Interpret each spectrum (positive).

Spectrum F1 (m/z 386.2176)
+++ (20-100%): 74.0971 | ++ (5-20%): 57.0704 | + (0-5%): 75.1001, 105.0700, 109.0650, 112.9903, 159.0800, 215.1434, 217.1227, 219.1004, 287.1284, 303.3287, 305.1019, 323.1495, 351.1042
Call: Ion formula probably C19H32NO7+. This ion alone may not settle the call. (p = 0.70). Elutes at 3.8 min.
Peaks:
57.0704 = C4H9+
74.0971 = C4H12N+

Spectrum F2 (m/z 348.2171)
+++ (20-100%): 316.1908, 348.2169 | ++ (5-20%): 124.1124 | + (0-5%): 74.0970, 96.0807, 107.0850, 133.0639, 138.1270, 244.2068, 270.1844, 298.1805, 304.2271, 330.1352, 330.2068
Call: Likely formula C20H29NO4 ([M+H]+, ion C20H30NO4+). Elutes at 3.8 min.

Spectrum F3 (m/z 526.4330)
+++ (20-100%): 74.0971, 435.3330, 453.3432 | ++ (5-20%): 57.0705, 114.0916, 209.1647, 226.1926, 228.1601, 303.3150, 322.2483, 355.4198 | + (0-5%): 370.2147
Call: By mass alone: 114.0916 C6H12NO+, 74.0971 C4H12N+, 57.0705 C4H9+. No confident formula. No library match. Elutes at 3.8 min.

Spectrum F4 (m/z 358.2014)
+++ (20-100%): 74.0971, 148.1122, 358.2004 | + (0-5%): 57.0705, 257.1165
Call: Candidate ion formulas, none certain: C21H28NO4+ 0.92. Assuming C21H28NO4+: peaks explained: 148.1122 C10H14N+, 74.0971 C4H12N+. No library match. Elutes at 3.8 min.

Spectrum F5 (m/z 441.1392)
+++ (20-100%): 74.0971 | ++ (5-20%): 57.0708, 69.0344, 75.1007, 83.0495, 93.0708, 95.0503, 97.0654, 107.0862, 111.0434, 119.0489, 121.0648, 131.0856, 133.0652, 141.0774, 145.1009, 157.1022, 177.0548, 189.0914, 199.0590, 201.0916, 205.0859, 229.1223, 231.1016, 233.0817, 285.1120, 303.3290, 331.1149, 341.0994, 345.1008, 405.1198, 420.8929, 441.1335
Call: By mass alone: 157.1022 C12H13+, 141.0774 C5H9N4O+, 131.0856 C10H11+, 121.0648 C8H9O+, 107.0862 C8H11+, 97.0654 C6H9O+, 83.0495 C5H7O+, 74.0971 C4H12N+. No confident formula. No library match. Elutes at 3.8 min.

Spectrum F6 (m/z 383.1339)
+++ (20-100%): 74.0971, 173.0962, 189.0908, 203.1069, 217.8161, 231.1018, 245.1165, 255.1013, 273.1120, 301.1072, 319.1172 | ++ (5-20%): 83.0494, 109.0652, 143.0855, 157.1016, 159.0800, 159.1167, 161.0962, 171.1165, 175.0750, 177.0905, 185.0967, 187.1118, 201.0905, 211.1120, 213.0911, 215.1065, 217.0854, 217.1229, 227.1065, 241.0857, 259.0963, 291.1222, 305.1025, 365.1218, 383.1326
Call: Likely formula C18H22O9 ([M+H]+, ion C18H23O9+). (p = 0.94). Elutes at 3.8 min.
Peaks:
83.0494 = C5H7O+
109.0652 = C7H9O+
143.0855 = C11H11+
157.1016 = C12H13+
159.1167 = C12H15+
161.0962 = C11H13O+
171.1165 = C13H15+
173.0962 = C12H13O+
185.0967 = C13H13O+
187.1118 = C13H15O+
189.0908 = C12H13O2+
203.1069 = C13H15O2+
211.1120 = C15H15O+
213.0911 = C14H13O2+
215.1065 = C14H15O2+
217.1229 = C14H17O2+
227.1065 = C15H15O2+
231.1018 = C14H15O3+
301.1072 = C17H17O5+ (loss of CH6O4)
305.1025 = C16H17O6+ (loss of C2H6O3)
383.1326 = C18H23O9+ precursor

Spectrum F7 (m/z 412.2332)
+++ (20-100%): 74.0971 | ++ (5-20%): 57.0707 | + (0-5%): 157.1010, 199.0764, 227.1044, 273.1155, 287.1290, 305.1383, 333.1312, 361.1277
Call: Ion formula probably C21H34NO7+. A better scan would help confirm this. (p = 0.82). Elutes at 3.8 min.
Peaks:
57.0707 = C4H9+
74.0971 = C4H12N+

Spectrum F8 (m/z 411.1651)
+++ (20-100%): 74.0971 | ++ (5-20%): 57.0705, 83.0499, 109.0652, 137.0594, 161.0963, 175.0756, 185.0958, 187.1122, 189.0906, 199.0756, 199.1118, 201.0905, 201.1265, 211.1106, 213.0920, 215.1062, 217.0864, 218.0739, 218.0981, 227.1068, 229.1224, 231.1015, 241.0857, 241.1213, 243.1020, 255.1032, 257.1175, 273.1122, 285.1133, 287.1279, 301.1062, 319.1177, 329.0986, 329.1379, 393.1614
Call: Ion formula probably C20H27O9+. Elutes at 3.9 min.

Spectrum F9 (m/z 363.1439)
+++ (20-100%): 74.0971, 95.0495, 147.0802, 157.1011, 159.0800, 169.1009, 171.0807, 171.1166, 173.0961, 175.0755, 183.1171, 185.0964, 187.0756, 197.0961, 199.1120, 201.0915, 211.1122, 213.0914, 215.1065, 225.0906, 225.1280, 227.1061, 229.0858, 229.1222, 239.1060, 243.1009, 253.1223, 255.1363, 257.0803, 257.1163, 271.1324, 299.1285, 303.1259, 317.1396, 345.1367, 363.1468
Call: Likely formula C19H22O7 ([M+H]+, ion C19H23O7+). (p = 0.90). Elutes at 3.9 min.
Peaks:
95.0495 = C6H7O+
147.0802 = C10H11O+
157.1011 = C12H13+
169.1009 = C13H13+
171.0807 = C12H11O+
171.1166 = C13H15+
173.0961 = C12H13O+
175.0755 = C11H11O2+
183.1171 = C14H15+
185.0964 = C13H13O+
187.0756 = C12H11O2+
197.0961 = C14H13O+
199.1120 = C14H15O+
201.0915 = C13H13O2+
211.1122 = C15H15O+
213.0914 = C14H13O2+
215.1065 = C14H15O2+
225.1280 = C16H17O+
229.0858 = C14H13O3+
229.1222 = C15H17O2+
253.1223 = C17H17O2+
299.1285 = C18H19O4+ (loss of CH2O2 + H2O)
317.1396 = C18H21O5+ (loss of CH2O2)
363.1468 = C19H23O7+ precursor
Candidates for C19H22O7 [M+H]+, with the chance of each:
Nagilactone C, CC(C)c1oc(=O)cc2c1C(O)C1OC(=O)C3(C)C(O)C4OC4C2(C)C13 (0.12)
other (0.88)

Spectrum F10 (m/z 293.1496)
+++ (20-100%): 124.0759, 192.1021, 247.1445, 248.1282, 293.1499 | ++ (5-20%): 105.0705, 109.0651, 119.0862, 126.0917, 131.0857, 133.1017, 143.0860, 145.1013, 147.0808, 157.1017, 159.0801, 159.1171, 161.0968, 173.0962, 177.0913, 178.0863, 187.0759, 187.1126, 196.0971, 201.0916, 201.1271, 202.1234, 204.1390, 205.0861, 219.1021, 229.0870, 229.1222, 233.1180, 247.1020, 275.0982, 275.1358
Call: Ion formula probably C15H21N2O4+. (p = 0.52). Elutes at 4.0 min.
Peaks:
105.0705 = C8H9+
109.0651 = C7H9O+
119.0862 = C9H11+
124.0759 = C7H10NO+
126.0917 = C7H12NO+
131.0857 = C10H11+
133.1017 = C10H13+
143.0860 = C11H11+
145.1013 = C11H13+
147.0808 = C10H11O+
157.1017 = C12H13+
159.0801 = C11H11O+
159.1171 = C12H15+
161.0968 = C11H13O+
173.0962 = C12H13O+
177.0913 = C11H13O2+
178.0863 = C10H12NO2+
187.0759 = C12H11O2+
187.1126 = C13H15O+
192.1021 = C11H14NO2+
196.0971 = C10H14NO3+ (loss of C5H7NO)
201.0916 = C13H13O2+ (loss of C2H8N2O2)
201.1271 = C14H17O+ (loss of CH4N2O3)
202.1234 = C13H16NO+ (loss of C2H5NO3)
204.1390 = C13H18NO+ (loss of C2H3NO3)
205.0861 = C12H13O3+ (loss of C3H8N2O)
219.1021 = C13H15O3+ (loss of C2H6N2O)
229.0870 = C14H13O3+ (loss of CH8N2O)
233.1180 = C14H17O3+ (loss of CH4N2O)
247.1445 = C14H19N2O2+ (loss of CH2O2)
248.1282 = C14H18NO3+ (loss of CH3NO)
293.1499 = C15H21N2O4+ precursor
Candidates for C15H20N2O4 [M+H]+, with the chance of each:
Epiderstatin, CC1CC(C)C(O)=NC1=CC(=O)CC1CC(=O)N=C(O)C1 (0.37)
other (0.63)

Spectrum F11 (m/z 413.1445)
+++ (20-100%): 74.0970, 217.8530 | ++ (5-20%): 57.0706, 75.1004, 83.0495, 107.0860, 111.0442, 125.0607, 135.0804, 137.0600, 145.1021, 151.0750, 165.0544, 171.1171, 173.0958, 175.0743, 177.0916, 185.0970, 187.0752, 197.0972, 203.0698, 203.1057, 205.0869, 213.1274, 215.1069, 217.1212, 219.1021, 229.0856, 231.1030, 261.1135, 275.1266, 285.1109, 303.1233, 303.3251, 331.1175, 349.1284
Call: Composition C19H25O10+; not identified further. A better scan would help confirm this. Some main peaks are unassigned, so the spectrum may be mixed. Elutes at 4.0 min.

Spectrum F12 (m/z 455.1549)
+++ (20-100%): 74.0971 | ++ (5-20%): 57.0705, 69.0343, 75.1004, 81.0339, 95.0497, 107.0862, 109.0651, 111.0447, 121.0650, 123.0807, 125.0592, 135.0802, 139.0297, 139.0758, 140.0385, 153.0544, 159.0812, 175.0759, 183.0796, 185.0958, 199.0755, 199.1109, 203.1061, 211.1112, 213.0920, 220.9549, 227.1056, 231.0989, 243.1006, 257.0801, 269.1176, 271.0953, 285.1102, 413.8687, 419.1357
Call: By mass alone: 139.0758 C8H11O2+, 123.0807 C8H11O+, 121.0650 C8H9O+, 111.0447 C6H7O2+, 109.0651 C7H9O+, 107.0862 C8H11+, 95.0497 C6H7O+, 81.0339 C5H5O+, 74.0971 C4H12N+, 57.0705 C4H9+. No confident formula. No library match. Elutes at 4.0 min.

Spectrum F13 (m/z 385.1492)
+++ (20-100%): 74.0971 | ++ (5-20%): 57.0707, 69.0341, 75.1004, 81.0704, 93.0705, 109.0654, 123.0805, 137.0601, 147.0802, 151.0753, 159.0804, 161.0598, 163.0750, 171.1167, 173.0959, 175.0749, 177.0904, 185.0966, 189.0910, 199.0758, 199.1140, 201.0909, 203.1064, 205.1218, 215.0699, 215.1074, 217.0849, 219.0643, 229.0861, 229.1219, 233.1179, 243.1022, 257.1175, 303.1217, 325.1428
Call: Ion formula probably C18H25O9+. (p = 0.70). Elutes at 4.0 min.
Peaks:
57.0707 = C4H9+
69.0341 = C4H5O+
81.0704 = C6H9+
93.0705 = C7H9+
109.0654 = C7H9O+
123.0805 = C8H11O+
137.0601 = C8H9O2+
147.0802 = C10H11O+
151.0753 = C9H11O2+
159.0804 = C11H11O+
161.0598 = C10H9O2+
163.0750 = C10H11O2+
171.1167 = C13H15+
173.0959 = C12H13O+
185.0966 = C13H13O+
189.0910 = C12H13O2+
199.0758 = C13H11O2+
201.0909 = C13H13O2+
203.1064 = C13H15O2+
215.1074 = C14H15O2+
233.1179 = C14H17O3+
243.1022 = C15H15O3+
257.1175 = C16H17O3+

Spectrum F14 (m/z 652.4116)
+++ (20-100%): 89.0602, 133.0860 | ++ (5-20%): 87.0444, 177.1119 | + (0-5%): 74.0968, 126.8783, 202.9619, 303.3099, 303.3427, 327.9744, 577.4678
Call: [M+NH4]+ of C28H58O15, probably HO-PEG14-OH, OCCOCCOCCOCCOCCOCCOCCOCCOCCOCCOCCOCCOCCOCCO. Class: Organooxygen compounds. (p = 0.85). Elutes at 4.1 min.
Peaks:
87.0444 = C4H7O2+
89.0602 = C4H9O2+
133.0860 = C6H13O3+
177.1119 = C8H17O4+
Candidates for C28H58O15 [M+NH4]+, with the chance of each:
HO-PEG14-OH, OCCOCCOCCOCCOCCOCCOCCOCCOCCOCCOCCOCCOCCOCCO (0.85)
other (0.15)

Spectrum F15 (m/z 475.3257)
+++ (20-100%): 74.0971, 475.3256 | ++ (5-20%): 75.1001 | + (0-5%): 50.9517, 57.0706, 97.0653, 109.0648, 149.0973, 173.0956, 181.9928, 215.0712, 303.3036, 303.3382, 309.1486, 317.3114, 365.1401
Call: Likely formula C24H44N4O4 ([M+Na]+, ion C24H44N4NaO4+). This ion alone may not settle the call. (p = 0.78). Elutes at 4.1 min.
Peaks:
57.0706 = C4H9+
74.0971 = C4H12N+
97.0653 = C6H9O+
109.0648 = C7H9O+
149.0973 = C10H13O+
215.0712 = C13H11O3+
475.3256 = C24H44N4NaO4+ precursor

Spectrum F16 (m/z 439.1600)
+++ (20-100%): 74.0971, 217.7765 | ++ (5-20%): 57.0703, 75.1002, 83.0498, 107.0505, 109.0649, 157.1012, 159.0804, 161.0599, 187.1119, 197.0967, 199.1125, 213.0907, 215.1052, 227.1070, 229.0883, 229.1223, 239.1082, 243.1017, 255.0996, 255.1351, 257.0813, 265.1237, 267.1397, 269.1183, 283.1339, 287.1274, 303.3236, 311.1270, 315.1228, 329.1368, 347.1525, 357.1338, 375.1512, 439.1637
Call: Ion formula probably C21H27O10+. A better scan would help confirm this. Some main peaks are unassigned, so the spectrum may be mixed. Elutes at 4.1 min.

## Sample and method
Source given for the study: environmental samples
Mass spectrometer: Q Exactive HF
Preparation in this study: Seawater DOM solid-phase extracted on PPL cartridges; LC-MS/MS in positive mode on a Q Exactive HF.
Run details: method: LC-MS/MS positive mode, Q Exactive HF; material: seawater dissolved organic matter; setting: ocean cast 67; extract: PPL solid-phase extraction
Title: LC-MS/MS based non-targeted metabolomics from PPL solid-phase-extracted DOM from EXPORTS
